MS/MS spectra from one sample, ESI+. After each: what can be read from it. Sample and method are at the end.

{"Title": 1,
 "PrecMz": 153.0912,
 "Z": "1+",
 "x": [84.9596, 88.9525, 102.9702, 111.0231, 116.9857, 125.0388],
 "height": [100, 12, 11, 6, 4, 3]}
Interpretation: Best ion formula, uncertain: C9H13O2+. The call may need more than this one scan. Much of the strong signal is not assigned to this ion. Elutes at 344 s.

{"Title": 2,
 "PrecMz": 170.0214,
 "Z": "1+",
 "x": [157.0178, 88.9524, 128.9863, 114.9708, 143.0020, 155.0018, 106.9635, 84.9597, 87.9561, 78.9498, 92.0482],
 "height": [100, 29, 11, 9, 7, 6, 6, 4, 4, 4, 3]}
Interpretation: Reads as inorganic or metal-containing ion. (p = 0.80). Elutes at 347 s.

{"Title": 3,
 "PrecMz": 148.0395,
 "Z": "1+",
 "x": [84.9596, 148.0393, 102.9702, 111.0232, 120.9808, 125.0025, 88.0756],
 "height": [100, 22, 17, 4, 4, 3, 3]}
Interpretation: Likely calcium adduct ion: CaC2H10N3O2+. (p = 0.51). Elutes at 350 s.

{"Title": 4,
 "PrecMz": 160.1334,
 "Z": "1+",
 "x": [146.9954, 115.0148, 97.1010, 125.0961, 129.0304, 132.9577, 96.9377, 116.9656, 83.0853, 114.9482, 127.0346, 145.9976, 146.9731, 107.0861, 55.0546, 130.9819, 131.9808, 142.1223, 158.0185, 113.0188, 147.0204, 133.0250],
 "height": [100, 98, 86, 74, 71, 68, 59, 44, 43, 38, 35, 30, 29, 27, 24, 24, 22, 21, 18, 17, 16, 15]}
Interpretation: Best ion formula, uncertain: C8H18NO2+. A better scan would help confirm this. Much of the strong signal is not assigned to this ion. Elutes at 358 s.

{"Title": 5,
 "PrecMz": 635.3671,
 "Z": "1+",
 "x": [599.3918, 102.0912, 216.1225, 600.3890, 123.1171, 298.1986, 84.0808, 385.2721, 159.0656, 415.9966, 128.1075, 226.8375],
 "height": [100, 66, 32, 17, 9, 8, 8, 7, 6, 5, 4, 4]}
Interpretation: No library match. Formula: undetermined. Elutes at 360 s.

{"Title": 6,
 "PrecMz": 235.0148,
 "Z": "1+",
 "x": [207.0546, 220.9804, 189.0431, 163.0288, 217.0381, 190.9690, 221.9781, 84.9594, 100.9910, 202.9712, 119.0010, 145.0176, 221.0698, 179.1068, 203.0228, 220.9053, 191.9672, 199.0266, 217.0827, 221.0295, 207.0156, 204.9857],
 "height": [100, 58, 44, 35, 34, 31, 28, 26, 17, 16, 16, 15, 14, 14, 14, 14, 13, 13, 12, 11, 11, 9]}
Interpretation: Best ion formula, uncertain: C8H8N2NaO3S+. This ion alone may not settle the call. Elutes at 360 s.

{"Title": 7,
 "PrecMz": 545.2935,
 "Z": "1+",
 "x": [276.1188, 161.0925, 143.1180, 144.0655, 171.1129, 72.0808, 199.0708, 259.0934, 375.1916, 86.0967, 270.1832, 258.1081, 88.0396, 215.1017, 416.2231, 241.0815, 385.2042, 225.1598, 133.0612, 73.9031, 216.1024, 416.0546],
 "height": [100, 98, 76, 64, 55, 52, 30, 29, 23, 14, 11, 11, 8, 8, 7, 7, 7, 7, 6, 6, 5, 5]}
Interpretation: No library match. Formula: undetermined. Elutes at 363 s.

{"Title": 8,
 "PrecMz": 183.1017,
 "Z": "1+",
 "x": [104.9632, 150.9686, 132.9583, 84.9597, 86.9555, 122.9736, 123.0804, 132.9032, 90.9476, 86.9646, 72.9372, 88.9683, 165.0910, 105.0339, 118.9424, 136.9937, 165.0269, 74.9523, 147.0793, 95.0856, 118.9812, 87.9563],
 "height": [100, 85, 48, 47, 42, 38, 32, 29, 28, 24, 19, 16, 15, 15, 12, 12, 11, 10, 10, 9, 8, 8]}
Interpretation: Best ion formula, uncertain: C10H15O3+. The call may need more than this one scan. Much of the strong signal is not assigned to this ion. Elutes at 396 s.

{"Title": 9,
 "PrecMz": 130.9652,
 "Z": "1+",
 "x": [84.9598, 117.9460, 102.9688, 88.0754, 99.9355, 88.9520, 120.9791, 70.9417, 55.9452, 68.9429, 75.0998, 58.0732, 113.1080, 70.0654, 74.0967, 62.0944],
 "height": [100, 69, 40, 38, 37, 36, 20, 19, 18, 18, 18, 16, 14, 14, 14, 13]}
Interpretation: Reads as inorganic or metal-containing ion. (p = 0.80). Elutes at 398 s.

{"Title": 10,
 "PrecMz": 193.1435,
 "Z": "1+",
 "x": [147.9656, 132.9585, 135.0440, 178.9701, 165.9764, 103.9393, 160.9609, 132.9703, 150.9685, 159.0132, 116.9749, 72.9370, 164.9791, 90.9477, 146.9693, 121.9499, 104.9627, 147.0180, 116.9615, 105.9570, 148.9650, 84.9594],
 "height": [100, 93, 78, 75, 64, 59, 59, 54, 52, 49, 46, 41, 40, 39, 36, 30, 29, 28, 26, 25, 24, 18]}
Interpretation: Best ion formula, uncertain: C9H21O4+. The call may need more than this one scan. Much of the strong signal is not assigned to this ion. Elutes at 415 s.

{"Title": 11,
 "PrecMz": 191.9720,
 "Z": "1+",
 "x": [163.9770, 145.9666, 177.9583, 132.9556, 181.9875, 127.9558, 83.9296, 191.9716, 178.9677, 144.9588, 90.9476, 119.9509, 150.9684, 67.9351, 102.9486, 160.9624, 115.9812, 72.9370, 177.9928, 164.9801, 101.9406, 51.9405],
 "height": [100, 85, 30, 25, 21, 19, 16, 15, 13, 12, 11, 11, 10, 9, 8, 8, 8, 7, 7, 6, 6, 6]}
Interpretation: Reads as inorganic or metal-containing ion. (p = 0.80). Elutes at 418 s.

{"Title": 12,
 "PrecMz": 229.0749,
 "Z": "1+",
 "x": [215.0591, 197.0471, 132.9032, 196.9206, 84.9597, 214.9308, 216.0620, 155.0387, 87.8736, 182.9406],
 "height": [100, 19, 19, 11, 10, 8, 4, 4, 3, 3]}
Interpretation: Reads as metal adduct ion. (p = 0.57). Elutes at 419 s.

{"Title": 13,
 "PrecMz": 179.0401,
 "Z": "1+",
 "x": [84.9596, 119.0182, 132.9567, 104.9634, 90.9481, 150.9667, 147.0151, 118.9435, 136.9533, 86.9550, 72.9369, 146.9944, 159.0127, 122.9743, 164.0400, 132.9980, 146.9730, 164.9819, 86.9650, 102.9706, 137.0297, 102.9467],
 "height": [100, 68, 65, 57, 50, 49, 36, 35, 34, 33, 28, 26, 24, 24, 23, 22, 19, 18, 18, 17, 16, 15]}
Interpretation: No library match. Formula: undetermined. Losses from the precursor: C2H2O to 137.0297, C2H6O to 132.9980, C2H4O2 to 119.0182. Elutes at 421 s.

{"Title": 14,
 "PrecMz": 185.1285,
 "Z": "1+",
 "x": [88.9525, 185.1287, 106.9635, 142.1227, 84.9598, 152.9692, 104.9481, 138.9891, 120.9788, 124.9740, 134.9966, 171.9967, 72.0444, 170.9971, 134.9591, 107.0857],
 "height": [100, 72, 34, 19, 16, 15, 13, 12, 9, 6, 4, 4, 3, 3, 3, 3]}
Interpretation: Best ion formula, uncertain: C9H17N2O2+. The call may need more than this one scan. Much of the strong signal is not assigned to this ion. Elutes at 423 s.

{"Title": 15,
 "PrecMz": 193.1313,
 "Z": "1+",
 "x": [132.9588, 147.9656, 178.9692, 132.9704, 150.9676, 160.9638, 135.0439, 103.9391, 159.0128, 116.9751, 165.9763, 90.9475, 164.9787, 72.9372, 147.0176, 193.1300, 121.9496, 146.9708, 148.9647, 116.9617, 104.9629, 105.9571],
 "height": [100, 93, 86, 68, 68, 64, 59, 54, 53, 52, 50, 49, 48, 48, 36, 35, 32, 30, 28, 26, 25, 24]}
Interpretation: Reads as inorganic or metal-containing ion. (p = 0.80). Elutes at 424 s.

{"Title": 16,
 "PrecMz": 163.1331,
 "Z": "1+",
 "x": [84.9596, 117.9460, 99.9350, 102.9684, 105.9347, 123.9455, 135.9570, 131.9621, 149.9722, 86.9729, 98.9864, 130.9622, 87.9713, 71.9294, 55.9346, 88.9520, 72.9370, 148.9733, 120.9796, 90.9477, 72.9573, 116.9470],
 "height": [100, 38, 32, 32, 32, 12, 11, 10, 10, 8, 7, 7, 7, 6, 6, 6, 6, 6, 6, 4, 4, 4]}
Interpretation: Reads as inorganic or metal-containing ion. (p = 0.80). Elutes at 426 s.

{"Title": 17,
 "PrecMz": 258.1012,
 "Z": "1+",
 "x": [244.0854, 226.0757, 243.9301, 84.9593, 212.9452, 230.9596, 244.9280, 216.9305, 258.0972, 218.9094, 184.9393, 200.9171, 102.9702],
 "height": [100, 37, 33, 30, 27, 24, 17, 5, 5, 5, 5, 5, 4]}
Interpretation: Reads as metal adduct ion. (p = 0.58). Elutes at 432 s.

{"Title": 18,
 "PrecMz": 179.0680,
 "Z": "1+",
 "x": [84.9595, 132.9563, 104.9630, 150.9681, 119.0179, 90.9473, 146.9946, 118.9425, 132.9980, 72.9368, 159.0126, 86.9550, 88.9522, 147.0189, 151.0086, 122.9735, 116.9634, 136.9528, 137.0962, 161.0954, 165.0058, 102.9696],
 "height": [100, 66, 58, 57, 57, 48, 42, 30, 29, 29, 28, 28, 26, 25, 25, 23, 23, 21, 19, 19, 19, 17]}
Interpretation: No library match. Formula: undetermined. Elutes at 433 s.

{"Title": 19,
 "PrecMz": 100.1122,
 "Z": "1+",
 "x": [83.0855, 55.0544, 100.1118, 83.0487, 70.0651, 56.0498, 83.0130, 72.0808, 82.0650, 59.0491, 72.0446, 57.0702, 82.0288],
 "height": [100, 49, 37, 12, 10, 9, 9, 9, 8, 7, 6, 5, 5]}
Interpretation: [M+H]+ of C6H13N; best candidate, uncertain: Cyclohexylamine, NC1CCCCC1. Likely class: Organonitrogen compounds. (p = 0.62). Elutes at 442 s.
Structure candidates for C6H13N [M+H]+, most likely first: Cyclohexylamine, NC1CCCCC1: 0.62; none of these: 0.38
Peaks: 55.0544: C4H7+; 56.0498: C3H6N+; 57.0702: C4H9+; 70.0651: C4H8N+; 72.0808: C4H10N+; 83.0855: C6H11+; 100.1118: C6H14N+ (precursor)

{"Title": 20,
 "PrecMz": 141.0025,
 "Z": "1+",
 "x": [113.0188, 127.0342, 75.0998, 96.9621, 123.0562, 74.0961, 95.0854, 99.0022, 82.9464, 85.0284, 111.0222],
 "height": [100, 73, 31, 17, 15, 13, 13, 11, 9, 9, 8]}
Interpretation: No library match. Formula: undetermined. Elutes at 444 s.

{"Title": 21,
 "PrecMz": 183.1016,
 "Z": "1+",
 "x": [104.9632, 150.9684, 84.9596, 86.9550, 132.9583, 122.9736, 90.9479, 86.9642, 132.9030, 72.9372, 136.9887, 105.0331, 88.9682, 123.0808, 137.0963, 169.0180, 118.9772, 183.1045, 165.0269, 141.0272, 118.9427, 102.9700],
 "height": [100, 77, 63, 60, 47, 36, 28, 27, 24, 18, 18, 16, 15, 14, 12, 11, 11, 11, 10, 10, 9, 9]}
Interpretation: Best ion formula, uncertain: C10H15O3+. The call may need more than this one scan. Much of the strong signal is not assigned to this ion. Elutes at 446 s.

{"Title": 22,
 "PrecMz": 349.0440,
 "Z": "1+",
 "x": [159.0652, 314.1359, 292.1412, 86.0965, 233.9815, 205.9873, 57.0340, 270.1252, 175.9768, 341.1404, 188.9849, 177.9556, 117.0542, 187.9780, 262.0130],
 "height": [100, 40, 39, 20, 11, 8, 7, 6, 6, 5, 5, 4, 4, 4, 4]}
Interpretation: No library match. Formula: undetermined. Elutes at 449 s.

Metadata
Sample origin: Mus musculus
Mass spectrometer: Q Exactive HF
This injection: material: pancreatic islets
Data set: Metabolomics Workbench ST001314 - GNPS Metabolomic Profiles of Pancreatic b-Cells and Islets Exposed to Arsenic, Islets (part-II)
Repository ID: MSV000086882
